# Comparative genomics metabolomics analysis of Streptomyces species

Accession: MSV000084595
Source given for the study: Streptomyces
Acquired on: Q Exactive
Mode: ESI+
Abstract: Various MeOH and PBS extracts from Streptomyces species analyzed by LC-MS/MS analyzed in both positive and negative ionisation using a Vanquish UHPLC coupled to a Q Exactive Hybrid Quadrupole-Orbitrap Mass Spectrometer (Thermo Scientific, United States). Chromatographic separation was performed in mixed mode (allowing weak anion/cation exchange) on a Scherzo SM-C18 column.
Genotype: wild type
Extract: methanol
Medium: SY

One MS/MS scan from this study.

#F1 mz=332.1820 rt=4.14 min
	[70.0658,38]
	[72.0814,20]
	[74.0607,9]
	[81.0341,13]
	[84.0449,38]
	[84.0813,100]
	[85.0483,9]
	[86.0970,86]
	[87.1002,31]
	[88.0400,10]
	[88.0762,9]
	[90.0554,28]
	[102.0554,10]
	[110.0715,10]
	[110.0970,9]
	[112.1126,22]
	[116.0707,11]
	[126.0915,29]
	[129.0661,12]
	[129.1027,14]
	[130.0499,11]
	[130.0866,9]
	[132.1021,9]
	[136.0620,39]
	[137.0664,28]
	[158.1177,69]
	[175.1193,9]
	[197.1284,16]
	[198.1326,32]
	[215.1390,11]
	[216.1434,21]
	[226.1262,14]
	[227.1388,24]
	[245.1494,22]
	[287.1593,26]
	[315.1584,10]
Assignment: Neutral losses: C8H13NO5 to 129.1027. Low-mass fragments fit 158.1177 C8H16NO2+, 136.0620 C5H6N5+, 86.0970 C5H12N+, 84.0813 C5H10N+, 84.0449 C4H6NO+. Formula candidates: C14H26N3O6+, score 0.26. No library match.
